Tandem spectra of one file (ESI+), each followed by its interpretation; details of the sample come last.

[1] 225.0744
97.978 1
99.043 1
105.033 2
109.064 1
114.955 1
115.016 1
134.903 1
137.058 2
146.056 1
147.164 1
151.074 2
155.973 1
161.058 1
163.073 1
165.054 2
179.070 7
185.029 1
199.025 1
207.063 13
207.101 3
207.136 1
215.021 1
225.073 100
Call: Losses from the precursor: H2O to 207.063, CH2O2 to 179.070, C2H4O2 to 165.054, C2H2O3 to 151.074. By mass alone: 109.064 C7H9O+, 105.033 C7H5O+, 99.043 C5H7O2+. Observed at 84 s.

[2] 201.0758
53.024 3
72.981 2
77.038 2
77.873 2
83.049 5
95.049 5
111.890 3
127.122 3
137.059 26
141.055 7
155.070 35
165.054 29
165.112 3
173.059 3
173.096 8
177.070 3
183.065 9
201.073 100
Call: Formula candidates: C9H13O5+ 0.91. The first would be C9H12O5 as [M+H]+. If C9H13O5+: fragment formulas: 183.065 C9H11O4+, 165.054 C9H9O3+, 155.070 C8H11O3+, 141.055 C7H9O3+, 137.059 C8H9O2+, 95.049 C6H7O+, 83.049 C5H7O+, 77.038 C6H5+. Losses from the precursor: H2O to 183.065, 2 H2O to 165.054, CH2O2 to 155.070, CH2O2 + H2O to 137.059. Observed at 89 s.

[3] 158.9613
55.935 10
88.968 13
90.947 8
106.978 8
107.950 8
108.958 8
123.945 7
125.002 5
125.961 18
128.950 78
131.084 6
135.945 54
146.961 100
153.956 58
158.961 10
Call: Likely inorganic or metal-containing ion. Estimated probability 0.80. Observed at 78 s.

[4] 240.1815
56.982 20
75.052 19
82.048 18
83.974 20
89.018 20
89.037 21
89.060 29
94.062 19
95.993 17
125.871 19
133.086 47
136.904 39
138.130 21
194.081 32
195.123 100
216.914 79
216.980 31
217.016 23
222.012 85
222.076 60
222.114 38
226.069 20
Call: Losses from the precursor: C2H7N to 195.123. Observed at 80 s.

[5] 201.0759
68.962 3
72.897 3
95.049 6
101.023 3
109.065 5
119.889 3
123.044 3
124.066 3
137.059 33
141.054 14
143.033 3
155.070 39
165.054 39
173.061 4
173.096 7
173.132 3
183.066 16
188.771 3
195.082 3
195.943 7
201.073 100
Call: Formula candidates: C9H13O5+ 0.85. The first would be C9H12O5 as [M+H]+. If C9H13O5+: peaks explained: 165.054 C9H9O3+, 155.070 C8H11O3+, 143.033 C6H7O4+, 141.054 C7H9O3+, 137.059 C8H9O2+, 123.044 C7H7O2+, 109.065 C7H9O+, 101.023 C4H5O3+, 95.049 C6H7O+. Losses from the precursor: H2O to 183.066, 2 H2O to 165.054, CH2O2 to 155.070, CH2O2 + H2O to 137.059. Observed at 91 s.

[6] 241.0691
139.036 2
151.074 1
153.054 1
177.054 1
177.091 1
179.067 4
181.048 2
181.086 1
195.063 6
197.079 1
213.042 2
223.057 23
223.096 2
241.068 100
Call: Losses from the precursor: H2O to 223.057, CH2O2 to 195.063. By mass alone: 153.054 C8H9O3+. Observed at 105 s.

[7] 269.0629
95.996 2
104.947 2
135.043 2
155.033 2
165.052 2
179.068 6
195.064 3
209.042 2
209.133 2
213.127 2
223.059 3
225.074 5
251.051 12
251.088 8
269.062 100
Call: The ion is C10H14NaO7+. A better scan would help confirm this. Observed at 95 s.

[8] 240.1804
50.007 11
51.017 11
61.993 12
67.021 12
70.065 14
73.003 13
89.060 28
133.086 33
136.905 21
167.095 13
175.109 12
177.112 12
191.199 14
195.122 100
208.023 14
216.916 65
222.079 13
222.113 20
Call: The ion is C10H26NO5+. A better scan would help confirm this. Observed at 90 s.

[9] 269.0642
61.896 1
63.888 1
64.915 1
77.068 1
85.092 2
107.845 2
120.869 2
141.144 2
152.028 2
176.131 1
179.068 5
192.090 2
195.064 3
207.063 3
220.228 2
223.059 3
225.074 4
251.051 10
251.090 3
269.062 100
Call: Losses from the precursor: CO2 to 225.074, CH2O2 to 223.059, C2H2O3 to 195.064. Observed at 81 s.

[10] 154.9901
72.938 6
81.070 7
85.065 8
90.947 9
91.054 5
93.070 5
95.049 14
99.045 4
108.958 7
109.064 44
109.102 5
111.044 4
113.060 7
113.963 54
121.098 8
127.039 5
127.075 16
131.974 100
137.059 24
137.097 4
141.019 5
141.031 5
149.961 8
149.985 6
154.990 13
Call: Likely iron adduct ion: FeC4H7N2O+. Estimated probability 0.91. Observed at 86 s.

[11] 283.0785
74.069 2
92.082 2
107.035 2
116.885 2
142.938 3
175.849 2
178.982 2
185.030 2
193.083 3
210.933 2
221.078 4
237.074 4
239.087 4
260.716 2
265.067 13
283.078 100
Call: Tentative composition C11H16NaO7+. Observed at 90 s.

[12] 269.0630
130.949 2
160.192 2
165.052 2 C7H10NaO3+
179.067 6 C8H12NaO3+ (loss of C2H2O4)
196.991 3
199.815 2
207.098 4
223.057 5 C9H12NaO5+ (loss of CH2O2)
225.072 5 C9H14NaO5+ (loss of CO2)
251.052 11 C10H12NaO6+ (loss of H2O)
251.089 9
251.143 2
269.062 100 C10H14NaO7+ (precursor)
Call: Ion C10H14NaO7+, likely [M+Na]+ of C10H14O7; structure open. Estimated probability 0.70. Observed at 93 s.

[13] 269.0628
53.941 1
62.939 1
69.029 1
127.157 1
132.832 1
139.074 2 C8H11O2+
157.086 1 C8H13O3+
165.052 3 C7H10NaO3+
179.068 4 C8H12NaO3+ (loss of C2H2O4)
195.063 2
197.077 1 C8H14NaO4+ (loss of C2O3)
207.062 3 C9H12NaO4+ (loss of CH2O3)
207.098 3
209.043 1 C10H9O5+ (loss of H5NaO2)
217.073 3
223.058 2
225.073 4 C9H14NaO5+ (loss of CO2)
239.807 1
251.053 10 C10H12NaO6+ (loss of H2O)
251.089 12
269.063 100 C10H14NaO7+ (precursor)
Call: Ion C10H14NaO7+, likely [M+Na]+ of C10H14O7; structure open. Estimated probability 0.81. Observed at 107 s.

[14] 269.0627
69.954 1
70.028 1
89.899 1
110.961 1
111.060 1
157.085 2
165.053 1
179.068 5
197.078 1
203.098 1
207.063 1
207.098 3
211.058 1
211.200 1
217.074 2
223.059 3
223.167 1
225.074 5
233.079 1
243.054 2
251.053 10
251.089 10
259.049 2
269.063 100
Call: Ion C10H14NaO7+, likely [M+Na]+ of C10H14O7; structure open. Observed at 106 s.

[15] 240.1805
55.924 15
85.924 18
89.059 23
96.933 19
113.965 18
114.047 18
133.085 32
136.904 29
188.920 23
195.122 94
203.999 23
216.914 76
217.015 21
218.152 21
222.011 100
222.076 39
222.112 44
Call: Tentative composition C10H26NO5+. A better scan would help confirm this. Observed at 78 s.

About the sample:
Source given for the study: environmental samples
Instrument: LTQ Orbitrap Elite
This injection: material: sea spray aerosol on filter
Study: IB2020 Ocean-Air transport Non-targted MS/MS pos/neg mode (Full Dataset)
